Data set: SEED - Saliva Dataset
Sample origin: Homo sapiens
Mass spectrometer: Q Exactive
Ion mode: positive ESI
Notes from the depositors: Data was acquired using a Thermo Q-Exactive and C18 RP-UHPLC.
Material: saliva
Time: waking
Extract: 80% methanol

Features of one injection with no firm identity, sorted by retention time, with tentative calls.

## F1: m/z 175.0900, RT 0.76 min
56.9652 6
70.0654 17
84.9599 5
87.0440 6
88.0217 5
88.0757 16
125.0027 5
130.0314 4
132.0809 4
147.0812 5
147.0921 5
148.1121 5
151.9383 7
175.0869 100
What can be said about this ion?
Neutral losses: C2H7N to 130.0314. Low-mass fragments fit 88.0757 C4H10NO+, 70.0654 C4H8N+.

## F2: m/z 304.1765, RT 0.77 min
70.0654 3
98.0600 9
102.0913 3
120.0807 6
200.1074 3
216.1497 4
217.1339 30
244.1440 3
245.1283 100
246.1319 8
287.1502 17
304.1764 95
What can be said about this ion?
Neutral losses: NH3 to 287.1502. Peaks explained: 287.1502 C15H19N4O2+, 245.1283 C14H17N2O2+, 217.1339 C13H17N2O+. [M+H]+ of C15H21N5O2; probably N=C(N)NCCCC1NC(=O)C(Cc2ccccc2)NC1=O or a near isomer. Class: Carboxylic acids and derivatives.
Chance of each structure for C15H21N5O2 [M+H]+: 0.75 N=C(N)NCCCC1NC(=O)C(Cc2ccccc2)NC1=O; 0.25 none of these

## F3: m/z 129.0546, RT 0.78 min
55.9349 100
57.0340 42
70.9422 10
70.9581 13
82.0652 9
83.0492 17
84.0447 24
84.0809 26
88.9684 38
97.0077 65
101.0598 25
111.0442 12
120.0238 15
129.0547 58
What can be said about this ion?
Neutral losses: H2O to 111.0442, CO to 101.0598, CH2O2 to 83.0492. Low-mass fragments fit 111.0442 C6H7O2+, 101.0598 C5H9O2+, 84.0447 C4H6NO+, 83.0492 C5H7O+, 57.0340 C3H5O+.

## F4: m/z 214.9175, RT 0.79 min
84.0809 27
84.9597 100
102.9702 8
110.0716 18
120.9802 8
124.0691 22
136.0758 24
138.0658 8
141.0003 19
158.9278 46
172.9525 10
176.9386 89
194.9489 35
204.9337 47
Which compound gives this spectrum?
Reads as inorganic or metal-containing ion.

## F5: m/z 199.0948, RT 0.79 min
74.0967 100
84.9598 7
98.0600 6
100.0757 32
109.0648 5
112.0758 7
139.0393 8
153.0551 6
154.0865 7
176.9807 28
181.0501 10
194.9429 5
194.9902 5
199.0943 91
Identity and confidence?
Low-mass fragments fit 154.0865 C8H12NO2+, 153.0551 C8H9O3+, 139.0393 C7H7O3+, 109.0648 C7H9O+.

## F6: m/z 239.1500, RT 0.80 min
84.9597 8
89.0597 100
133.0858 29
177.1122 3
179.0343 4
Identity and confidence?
Peaks explained: 133.0858 C6H13O3+, 89.0597 C4H9O2+. [M+H]+ of C10H22O6; best candidate, uncertain: pentaethylene glycol, OCCOCCOCCOCCOCCO. Class: Organooxygen compounds.
Chance of each structure for C10H22O6 [M+H]+: 0.60 pentaethylene glycol, OCCOCCOCCOCCOCCO; 0.40 none of these

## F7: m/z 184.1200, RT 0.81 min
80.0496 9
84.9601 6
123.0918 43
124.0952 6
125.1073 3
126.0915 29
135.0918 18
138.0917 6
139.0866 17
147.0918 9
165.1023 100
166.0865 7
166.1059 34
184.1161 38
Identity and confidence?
Low-mass fragments fit 139.0866 C7H11N2O+, 138.0917 C8H12NO+, 126.0915 C7H12NO+, 123.0918 C7H11N2+.

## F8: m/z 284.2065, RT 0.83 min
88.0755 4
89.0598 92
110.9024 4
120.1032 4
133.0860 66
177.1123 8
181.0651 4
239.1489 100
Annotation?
Neutral losses: C2H7N to 239.1489. Peaks explained: 239.1489 C10H23O6+, 133.0860 C6H13O3+, 89.0598 C4H9O2+. [M+NH4]+ of C12H26O6; best candidate, uncertain: 3,6,9,12,15-Pentaoxaheptadecan-1-ol, CCOCCOCCOCCOCCOCCO. Class: Organooxygen compounds.
Chance of each structure for C12H26O6 [M+NH4]+: 0.54 3,6,9,12,15-Pentaoxaheptadecan-1-ol, CCOCCOCCOCCOCCOCCO; 0.46 none of these

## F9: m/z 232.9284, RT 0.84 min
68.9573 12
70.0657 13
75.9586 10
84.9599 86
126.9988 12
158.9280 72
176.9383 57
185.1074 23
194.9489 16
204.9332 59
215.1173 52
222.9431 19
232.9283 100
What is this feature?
Reads as inorganic or metal-containing ion.

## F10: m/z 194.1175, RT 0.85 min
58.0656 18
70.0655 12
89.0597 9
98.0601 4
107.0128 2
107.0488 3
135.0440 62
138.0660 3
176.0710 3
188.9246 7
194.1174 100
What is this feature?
Neutral losses: C3H9N to 135.0440. Fragment formulas: 135.0440 C8H7O2+, 98.0601 C5H8NO+, 70.0655 C4H8N+, 58.0656 C3H8N+. [M]+ of C11H16NO2; best candidate, uncertain: (4-carboxyphenyl)methyl-trimethylazanium, C[N+](C)(C)Cc1ccc(C(=O)O)cc1.
Chance of each structure for C11H16NO2 [M]+: 0.53 (4-carboxyphenyl)methyl-trimethylazanium, C[N+](C)(C)Cc1ccc(C(=O)O)cc1; 0.06 (3-carboxyphenyl)methyl-trimethylazanium, C[N+](C)(C)Cc1cccc(C(=O)O)c1; 0.41 none of these

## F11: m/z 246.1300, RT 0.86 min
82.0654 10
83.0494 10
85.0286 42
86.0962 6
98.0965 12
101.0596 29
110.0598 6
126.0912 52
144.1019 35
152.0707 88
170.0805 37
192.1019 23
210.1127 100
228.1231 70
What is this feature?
Low-mass fragments fit 86.0962 C5H12N+, 82.0654 C5H8N+.

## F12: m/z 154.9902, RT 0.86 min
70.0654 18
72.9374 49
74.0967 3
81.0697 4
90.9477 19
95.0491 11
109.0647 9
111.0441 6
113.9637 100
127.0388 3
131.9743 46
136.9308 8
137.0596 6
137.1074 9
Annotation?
Reads as inorganic or metal-containing ion.

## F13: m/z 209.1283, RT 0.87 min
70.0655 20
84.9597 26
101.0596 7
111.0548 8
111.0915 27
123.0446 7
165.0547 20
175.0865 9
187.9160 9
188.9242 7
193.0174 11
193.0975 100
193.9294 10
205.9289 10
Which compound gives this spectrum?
Fragments: 193.0975 C10H13N2O2+, 111.0915 C6H11N2+. Ion formula probably C11H17N2O2+.

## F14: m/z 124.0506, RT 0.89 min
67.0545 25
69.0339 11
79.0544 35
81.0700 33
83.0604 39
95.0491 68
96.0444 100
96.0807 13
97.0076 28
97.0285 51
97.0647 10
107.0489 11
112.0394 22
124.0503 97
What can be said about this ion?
Ion formula probably C5H6N3O+.

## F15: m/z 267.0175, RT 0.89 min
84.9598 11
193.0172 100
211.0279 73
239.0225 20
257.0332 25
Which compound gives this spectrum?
Reads as metal adduct ion.

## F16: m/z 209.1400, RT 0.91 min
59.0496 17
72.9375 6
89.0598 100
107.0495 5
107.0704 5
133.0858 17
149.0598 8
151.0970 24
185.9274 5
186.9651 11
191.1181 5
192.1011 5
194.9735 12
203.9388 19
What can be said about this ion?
Low-mass fragments fit 133.0858 C6H13O3+, 89.0598 C4H9O2+, 59.0496 C3H7O+.

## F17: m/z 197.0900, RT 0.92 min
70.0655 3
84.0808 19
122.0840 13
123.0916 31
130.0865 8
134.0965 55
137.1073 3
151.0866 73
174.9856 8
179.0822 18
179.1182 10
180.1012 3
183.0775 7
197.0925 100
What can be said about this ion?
Peaks explained: 179.0822 C9H11N2O2+, 151.0866 C8H11N2O+, 123.0916 C7H11N2+, 84.0808 C5H10N+. Ion C9H13N2O3+, likely [M+H]+ of C9H12N2O3; structure open.

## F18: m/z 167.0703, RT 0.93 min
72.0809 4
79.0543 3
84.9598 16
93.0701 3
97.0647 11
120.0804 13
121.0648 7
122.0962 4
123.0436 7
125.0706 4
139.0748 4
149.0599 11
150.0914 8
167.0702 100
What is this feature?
Neutral losses: H2O to 149.0599, CO to 139.0748, CH2O2 to 121.0648, C2H2O3 to 93.0701. Low-mass fragments fit 125.0706 C6H9N2O+, 121.0648 C8H9O+, 97.0647 C6H9O+, 93.0701 C7H9+, 79.0543 C6H7+.

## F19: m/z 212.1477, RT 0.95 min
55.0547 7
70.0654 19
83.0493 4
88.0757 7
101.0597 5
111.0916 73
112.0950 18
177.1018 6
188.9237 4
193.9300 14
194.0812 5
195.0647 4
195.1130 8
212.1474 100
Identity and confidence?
Low-mass fragments fit 70.0654 C4H8N+, 55.0547 C4H7+.

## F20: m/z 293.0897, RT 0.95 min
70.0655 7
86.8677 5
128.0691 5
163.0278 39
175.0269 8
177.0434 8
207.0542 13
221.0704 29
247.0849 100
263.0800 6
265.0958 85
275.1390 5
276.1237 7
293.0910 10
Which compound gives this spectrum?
Neutral losses: CO to 265.0958, CH2O2 to 247.0849. Low-mass fragments fit 70.0655 C4H8N+.

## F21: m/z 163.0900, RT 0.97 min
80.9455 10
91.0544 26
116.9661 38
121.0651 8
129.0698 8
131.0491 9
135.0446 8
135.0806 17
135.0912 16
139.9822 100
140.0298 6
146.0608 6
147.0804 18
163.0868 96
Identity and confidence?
Unknown.

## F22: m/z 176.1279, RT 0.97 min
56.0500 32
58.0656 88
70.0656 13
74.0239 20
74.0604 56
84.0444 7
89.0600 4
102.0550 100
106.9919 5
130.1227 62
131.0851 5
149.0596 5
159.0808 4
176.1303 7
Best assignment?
Neutral losses: CH2O2 to 130.1227. Main product ions: 130.1227 C7H16NO+, 102.0550 C4H8NO2+, 74.0604 C3H8NO+, 74.0239 C2H4NO2+, 58.0656 C3H8N+, 56.0500 C3H6N+. [M+H]+ of C8H17NO3; best candidate, uncertain: 2-amino-4-butoxybutanoic acid, CCCCOCCC(N)C(=O)O. Class: Carboxylic acids and derivatives.
Chance of each structure for C8H17NO3 [M+H]+: 0.54 2-amino-4-butoxybutanoic acid, CCCCOCCC(N)C(=O)O; 0.46 none of these

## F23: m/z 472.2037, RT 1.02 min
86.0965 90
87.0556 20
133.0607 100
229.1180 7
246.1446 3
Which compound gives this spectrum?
Main product ions: 133.0607 C4H9N2O3+, 87.0556 C3H7N2O+, 86.0965 C5H12N+. Ion formula probably C19H30N5O9+.
Chance of each structure for C19H29N5O9 [M+H]+: 0.15 CC(C)CC(NC(=O)C(CC(=O)O)NC(=O)C1CCC(=O)N1)C(=O)NC(CC(N)=O)C(=O)O (in silico); 0.85 none of these

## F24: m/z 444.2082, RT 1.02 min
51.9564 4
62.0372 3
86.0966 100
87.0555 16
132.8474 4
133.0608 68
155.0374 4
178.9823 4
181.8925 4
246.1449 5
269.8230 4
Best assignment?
Main product ions: 246.1449 C10H20N3O4+, 133.0608 C4H9N2O3+, 87.0555 C3H7N2O+, 86.0966 C5H12N+. Ion C18H30N5O8+, likely [M+H]+ of C18H29N5O8; structure open.
Chance of each structure for C18H29N5O8 [M+H]+: 0.16 CC(C)CC(NC(=O)C(CO)NC(=O)C1CCC(=O)N1)C(=O)NC(CC(N)=O)C(=O)O (in silico); 0.84 none of these

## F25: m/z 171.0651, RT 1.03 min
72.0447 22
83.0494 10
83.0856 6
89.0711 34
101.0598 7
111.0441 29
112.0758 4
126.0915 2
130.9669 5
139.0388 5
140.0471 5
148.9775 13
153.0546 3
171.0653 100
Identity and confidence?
Neutral losses: CH4O to 139.0388, C2H4O2 to 111.0441. Assigned ions: 111.0441 C6H7O2+, 101.0598 C5H9O2+, 83.0856 C6H11+, 83.0494 C5H7O+. Ion C8H11O4+, likely [M+H]+ of C8H10O4; structure open.

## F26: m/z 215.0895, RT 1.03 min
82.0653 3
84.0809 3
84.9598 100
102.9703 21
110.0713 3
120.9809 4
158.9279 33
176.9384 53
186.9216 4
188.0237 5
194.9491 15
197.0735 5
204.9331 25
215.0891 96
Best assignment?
Reads as inorganic or metal-containing ion.

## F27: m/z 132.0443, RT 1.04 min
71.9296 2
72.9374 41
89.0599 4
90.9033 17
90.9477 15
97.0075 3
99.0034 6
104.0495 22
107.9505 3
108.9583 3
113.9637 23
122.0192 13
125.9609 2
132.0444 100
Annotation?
Neutral losses: CO to 104.0495. Ion formula probably C8H6NO+. Another ion of the same compound would help confirm this.

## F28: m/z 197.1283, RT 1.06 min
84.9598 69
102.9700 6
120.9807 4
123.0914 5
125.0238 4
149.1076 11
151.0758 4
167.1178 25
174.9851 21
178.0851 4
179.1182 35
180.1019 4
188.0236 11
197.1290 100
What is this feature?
Neutral losses: H2O to 179.1182, CH2O to 167.1178. Fragments: 179.1182 C10H15N2O+, 167.1178 C9H15N2O+, 149.1076 C9H13N2+. Ion C10H17N2O2+, likely [M+H]+ of C10H16N2O2; structure open.

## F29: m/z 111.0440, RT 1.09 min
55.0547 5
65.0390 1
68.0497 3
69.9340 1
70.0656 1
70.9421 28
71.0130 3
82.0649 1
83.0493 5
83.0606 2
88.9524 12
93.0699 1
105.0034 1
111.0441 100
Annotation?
Neutral losses: CO to 83.0493. Fragment formulas: 83.0493 C5H7O+, 71.0130 C3H3O2+, 55.0547 C4H7+. Ion C6H7O2+, likely [M+H]+ of C6H6O2; structure open.
